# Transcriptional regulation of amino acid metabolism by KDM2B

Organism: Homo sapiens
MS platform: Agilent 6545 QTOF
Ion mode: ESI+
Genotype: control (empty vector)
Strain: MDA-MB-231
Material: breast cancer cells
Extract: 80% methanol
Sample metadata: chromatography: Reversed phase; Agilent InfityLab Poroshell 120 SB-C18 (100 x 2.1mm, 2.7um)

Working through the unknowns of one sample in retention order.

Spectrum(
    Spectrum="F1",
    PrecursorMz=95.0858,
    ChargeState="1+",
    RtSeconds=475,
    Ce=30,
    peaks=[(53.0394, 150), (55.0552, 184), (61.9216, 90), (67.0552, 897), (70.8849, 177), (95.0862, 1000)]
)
Losses from the precursor: C2H4 to 67.0552, C3H6 to 53.0394.

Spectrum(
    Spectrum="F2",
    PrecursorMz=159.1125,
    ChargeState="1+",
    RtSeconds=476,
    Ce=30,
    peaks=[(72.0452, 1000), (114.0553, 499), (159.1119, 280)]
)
Tentatively N,N-dimethylmorpholine-4-carboxamide, CN(C)C(=O)N1CCOCC1 or a related isomer (C7H14N2O2, [M+H]+). Confidence 0.51.
Possible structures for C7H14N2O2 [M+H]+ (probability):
N,N-dimethylmorpholine-4-carboxamide, CN(C)C(=O)N1CCOCC1 (0.40)
not listed (0.60)
Assigned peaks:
72.0452 C3H6NO+ (C4H9NO lost)
114.0553 C5H8NO2+ (C2H7N lost)
159.1119 C7H15N2O2+ (precursor)

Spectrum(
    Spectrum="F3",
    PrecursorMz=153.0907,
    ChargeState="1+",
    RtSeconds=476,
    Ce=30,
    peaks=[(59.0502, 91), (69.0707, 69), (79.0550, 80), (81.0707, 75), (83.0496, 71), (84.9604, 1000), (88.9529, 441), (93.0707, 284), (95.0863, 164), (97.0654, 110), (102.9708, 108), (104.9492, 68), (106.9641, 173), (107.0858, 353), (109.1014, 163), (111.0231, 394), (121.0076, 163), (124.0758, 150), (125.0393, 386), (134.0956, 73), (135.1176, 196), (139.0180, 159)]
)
Ion C9H13O2+, likely [M+H]+ of C9H12O2; structure open. Some main peaks are unassigned, so the spectrum may be mixed.

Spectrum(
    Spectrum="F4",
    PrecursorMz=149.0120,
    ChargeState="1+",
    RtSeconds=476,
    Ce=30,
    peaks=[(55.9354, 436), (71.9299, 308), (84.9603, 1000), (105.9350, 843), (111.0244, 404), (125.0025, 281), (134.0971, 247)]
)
Reads as inorganic or metal-containing ion. Confidence 0.80.

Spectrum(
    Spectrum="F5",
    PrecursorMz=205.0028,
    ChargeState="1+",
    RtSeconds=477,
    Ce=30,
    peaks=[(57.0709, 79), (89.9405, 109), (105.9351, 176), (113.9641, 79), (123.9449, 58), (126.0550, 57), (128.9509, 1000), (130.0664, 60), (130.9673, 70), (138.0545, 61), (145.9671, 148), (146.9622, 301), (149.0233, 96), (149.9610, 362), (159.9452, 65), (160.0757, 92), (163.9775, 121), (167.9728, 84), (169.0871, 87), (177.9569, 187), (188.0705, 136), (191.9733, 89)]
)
Reads as inorganic or metal-containing ion. Confidence 0.80.

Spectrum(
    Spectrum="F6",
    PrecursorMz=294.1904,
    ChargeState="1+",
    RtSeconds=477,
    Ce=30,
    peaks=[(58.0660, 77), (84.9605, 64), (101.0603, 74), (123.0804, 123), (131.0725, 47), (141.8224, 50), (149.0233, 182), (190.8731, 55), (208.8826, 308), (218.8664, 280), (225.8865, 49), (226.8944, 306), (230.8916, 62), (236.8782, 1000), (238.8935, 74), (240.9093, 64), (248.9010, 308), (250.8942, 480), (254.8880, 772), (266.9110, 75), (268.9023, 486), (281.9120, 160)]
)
Reads as inorganic or metal-containing ion. Confidence 0.80.

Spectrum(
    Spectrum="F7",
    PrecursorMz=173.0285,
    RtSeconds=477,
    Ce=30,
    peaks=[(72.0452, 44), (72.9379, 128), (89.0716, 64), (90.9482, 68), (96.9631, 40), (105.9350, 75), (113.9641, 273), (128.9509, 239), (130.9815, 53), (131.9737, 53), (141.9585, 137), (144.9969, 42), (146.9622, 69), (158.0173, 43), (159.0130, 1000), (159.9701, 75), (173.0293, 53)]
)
Reads as inorganic or metal-containing ion. Confidence 0.80.

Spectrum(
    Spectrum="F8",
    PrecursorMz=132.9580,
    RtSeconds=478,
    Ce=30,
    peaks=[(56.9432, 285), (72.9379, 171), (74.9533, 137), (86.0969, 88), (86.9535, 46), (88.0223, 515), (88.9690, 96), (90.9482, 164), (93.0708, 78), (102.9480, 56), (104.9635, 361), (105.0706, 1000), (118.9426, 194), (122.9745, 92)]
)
Reads as inorganic or metal-containing ion. This scan alone may not settle the call. Confidence 0.78. The spectrum may be mixed.

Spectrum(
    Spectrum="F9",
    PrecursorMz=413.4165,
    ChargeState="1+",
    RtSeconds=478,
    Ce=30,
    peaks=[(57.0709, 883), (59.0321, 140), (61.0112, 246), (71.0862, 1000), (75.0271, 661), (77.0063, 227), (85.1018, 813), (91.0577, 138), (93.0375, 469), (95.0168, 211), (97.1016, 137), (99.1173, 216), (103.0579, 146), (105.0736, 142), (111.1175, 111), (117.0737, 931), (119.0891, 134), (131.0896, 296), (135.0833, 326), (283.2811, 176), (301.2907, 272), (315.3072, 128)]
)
Small ions: 111.1175 C8H15+, 99.1173 C7H15+, 97.1016 C7H13+, 85.1018 C6H13+, 71.0862 C5H11+.

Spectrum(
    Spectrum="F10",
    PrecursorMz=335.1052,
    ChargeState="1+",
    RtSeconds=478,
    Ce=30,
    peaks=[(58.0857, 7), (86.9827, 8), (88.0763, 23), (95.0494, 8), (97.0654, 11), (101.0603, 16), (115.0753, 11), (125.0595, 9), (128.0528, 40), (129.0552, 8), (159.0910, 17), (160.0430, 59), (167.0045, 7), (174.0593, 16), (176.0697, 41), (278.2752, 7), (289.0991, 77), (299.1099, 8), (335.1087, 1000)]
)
Ion formula C16H19N2O4S+; adduct and structure open. Class: Peptidomimetics. Confidence 1.00.
Assigned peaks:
88.0763 C4H10NO+
95.0494 C6H7O+
97.0654 C6H9O+
101.0603 C5H9O2+
115.0753 C6H11O2+
125.0595 C7H9O2+
128.0528 C6H10NS+
160.0430 C6H10NO2S+
174.0593 C7H12NO2S+
335.1087 C16H19N2O4S+ (precursor)

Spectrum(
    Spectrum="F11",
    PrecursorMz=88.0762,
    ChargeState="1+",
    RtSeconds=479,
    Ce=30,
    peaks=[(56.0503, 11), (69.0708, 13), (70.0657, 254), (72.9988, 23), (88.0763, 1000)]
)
Ion formula C4H10NO+; adduct and structure open. Confidence 0.92.
Possible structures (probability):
Diethanolamine, OCCNCCO as [M+H-H2O]+ (0.28)
1,2-dimethylaziridin-2-ol, CN1CC1(C)O as [M+H]+ (0.05)
2-(1-Aziridinyl)ethanol, OCCN1CC1 as [M+H]+ (0.04)
not listed (0.63)
Assigned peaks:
56.0503 C3H6N+ (CH4O lost)
70.0657 C4H8N+ (H2O lost)
88.0763 C4H10NO+ (precursor)

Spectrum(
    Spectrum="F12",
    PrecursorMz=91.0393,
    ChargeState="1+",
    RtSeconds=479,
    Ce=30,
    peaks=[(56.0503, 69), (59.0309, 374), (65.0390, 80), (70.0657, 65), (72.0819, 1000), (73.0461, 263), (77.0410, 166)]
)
No annotation.

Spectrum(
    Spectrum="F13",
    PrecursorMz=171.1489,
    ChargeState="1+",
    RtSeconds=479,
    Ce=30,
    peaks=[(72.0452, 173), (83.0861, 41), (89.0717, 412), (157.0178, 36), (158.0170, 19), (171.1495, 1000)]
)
Ion C9H19N2O+, likely [M+H]+ of C9H18N2O; structure open. Confidence 0.88.
Possible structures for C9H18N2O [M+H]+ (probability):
3-Cyclohexyl-1,1-dimethylurea, CN(C)C(=O)NC1CCCCC1 (0.14)
not listed (0.86)
Assigned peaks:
72.0452 C3H6NO+ (C6H13N lost)
83.0861 C6H11+ (C3H8N2O lost)
89.0717 C3H9N2O+ (C6H10 lost)
171.1495 C9H19N2O+ (precursor)

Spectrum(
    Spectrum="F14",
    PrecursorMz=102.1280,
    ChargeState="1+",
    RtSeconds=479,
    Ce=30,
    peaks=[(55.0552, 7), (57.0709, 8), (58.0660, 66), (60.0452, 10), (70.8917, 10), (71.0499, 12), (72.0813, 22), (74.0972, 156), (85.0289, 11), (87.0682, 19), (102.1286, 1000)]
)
[M+H]+ of C6H15N, probably Triethylamine, CCN(CC)CC. Class: Organonitrogen compounds. Confidence 0.75.
Possible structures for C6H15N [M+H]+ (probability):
Triethylamine, CCN(CC)CC (0.75)
not listed (0.25)
Assigned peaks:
55.0552 C4H7+ (C2H9N lost)
57.0709 C4H9+ (C2H7N lost)
58.0660 C3H8N+ (C3H8 lost)
72.0813 C4H10N+ (C2H6 lost)
74.0972 C4H12N+ (C2H4 lost)
102.1286 C6H16N+ (precursor)

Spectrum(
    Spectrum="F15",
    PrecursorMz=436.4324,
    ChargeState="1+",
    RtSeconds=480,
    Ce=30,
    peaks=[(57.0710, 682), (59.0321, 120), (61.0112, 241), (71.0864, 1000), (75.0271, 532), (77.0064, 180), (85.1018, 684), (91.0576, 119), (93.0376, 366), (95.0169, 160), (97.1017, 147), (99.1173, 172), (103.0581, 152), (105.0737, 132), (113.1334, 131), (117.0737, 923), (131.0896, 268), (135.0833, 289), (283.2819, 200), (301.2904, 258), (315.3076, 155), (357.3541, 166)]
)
Small ions: 113.1334 C8H17+, 99.1173 C7H15+, 97.1017 C7H13+, 85.1018 C6H13+.

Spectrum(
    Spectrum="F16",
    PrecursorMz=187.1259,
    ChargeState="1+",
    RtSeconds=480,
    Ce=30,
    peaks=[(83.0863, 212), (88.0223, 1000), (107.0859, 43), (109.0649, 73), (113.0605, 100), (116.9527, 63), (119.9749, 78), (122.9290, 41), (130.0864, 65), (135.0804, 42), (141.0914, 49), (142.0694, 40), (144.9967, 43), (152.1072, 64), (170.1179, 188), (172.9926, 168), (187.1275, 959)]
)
Small ions: 83.0863 C6H11+.

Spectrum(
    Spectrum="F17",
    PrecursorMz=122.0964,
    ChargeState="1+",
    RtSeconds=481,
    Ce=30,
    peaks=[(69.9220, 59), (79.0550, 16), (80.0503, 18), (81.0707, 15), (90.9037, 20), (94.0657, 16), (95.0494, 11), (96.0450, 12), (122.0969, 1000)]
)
Ion formula C8H12N+; adduct and structure open.

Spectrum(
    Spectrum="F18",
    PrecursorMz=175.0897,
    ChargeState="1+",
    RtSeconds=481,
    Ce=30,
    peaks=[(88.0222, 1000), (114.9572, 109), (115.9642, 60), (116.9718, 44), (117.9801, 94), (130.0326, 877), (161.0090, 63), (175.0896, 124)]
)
Ion C7H15N2OS+, likely [M+H]+ of C7H14N2OS; structure open. Confidence 0.89.
Possible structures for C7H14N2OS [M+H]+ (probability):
N,N-dimethylmorpholine-4-carbothioamide, CN(C)C(=S)N1CCOCC1 (0.37)
not listed (0.63)
Assigned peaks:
88.0222 C3H6NS+ (C4H9NO lost)
130.0326 C5H8NOS+ (C2H7N lost)
175.0896 C7H15N2OS+ (precursor)

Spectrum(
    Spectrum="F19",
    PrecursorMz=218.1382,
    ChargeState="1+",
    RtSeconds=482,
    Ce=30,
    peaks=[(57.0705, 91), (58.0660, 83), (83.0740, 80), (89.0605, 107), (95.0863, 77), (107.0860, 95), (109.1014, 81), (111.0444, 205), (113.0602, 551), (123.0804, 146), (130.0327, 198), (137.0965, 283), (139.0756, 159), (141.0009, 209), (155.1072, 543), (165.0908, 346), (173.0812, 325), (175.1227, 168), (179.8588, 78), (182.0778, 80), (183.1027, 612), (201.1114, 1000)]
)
Ion C10H20NO4+, likely [M+NH4]+ of C10H16O4; structure open. Confidence 0.98.
Possible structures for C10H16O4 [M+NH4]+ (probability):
Camphoric acid, CC1(C(=O)O)CCC(C(=O)O)C1(C)C (0.37)
5,7-dioxodecanoic acid, CCCC(=O)CC(=O)CCCC(=O)O (0.05)
2-[1-(carboxymethyl)cyclohexyl]acetic acid, O=C(O)CC1(CC(=O)O)CCCCC1 (0.03)
not listed (0.55)
Assigned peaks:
57.0705 C4H9+
89.0605 C4H9O2+
95.0863 C7H11+
107.0860 C8H11+
109.1014 C8H13+
111.0444 C6H7O2+
113.0602 C6H9O2+
123.0804 C8H11O+ (C2H9NO3 lost)
137.0965 C9H13O+ (CH7NO3 lost)
139.0756 C8H11O2+ (C2H9NO2 lost)
155.1072 C9H15O2+ (CH5NO2 lost)
165.0908 C10H13O2+ (2 H2O + NH3 lost)
173.0812 C8H13O4+ (C2H7N lost)
183.1027 C10H15O3+ (H2O + NH3 lost)

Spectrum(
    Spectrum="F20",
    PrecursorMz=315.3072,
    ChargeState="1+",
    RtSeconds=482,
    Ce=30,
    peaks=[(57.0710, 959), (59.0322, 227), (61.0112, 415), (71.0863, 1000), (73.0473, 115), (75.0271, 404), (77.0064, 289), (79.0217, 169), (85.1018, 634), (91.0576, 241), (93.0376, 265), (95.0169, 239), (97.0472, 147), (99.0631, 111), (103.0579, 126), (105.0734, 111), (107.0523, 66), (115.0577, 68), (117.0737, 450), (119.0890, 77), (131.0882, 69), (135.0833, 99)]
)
Small ions: 85.1018 C6H13+.

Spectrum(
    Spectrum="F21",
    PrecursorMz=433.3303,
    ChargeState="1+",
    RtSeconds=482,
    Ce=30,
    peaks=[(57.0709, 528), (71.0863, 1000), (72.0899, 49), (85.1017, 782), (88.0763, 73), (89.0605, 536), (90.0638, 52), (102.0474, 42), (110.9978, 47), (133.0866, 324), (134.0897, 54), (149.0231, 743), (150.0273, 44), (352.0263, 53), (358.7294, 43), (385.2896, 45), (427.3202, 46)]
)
Ion C27H45O4+, likely [M+H]+ of C27H44O4; structure open. Class: Benzene and substituted derivatives. Confidence 0.88.
Possible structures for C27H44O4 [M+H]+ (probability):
CC(C)CCCCCCCOC(=O)c1ccccc1C(=O)OCCCCCCC(C)C (0.14)
2-O-decyl 1-O-nonyl benzene-1,2-dicarboxylate, CCCCCCCCCCOC(=O)c1ccccc1C(=O)OCCCCCCCCC (0.09)
not listed (0.77)
Assigned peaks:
57.0709 C4H9+
71.0863 C5H11+
85.1017 C6H13+
149.0231 C8H5O3+

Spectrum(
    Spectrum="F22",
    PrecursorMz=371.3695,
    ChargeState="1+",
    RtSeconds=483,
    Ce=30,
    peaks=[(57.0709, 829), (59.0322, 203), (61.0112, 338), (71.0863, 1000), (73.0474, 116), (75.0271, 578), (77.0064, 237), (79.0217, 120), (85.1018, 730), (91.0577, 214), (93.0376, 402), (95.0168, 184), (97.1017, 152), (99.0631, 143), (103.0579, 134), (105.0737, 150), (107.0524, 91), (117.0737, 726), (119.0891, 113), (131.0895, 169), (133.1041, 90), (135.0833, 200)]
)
Small ions: 97.1017 C7H13+, 85.1018 C6H13+, 71.0863 C5H11+.
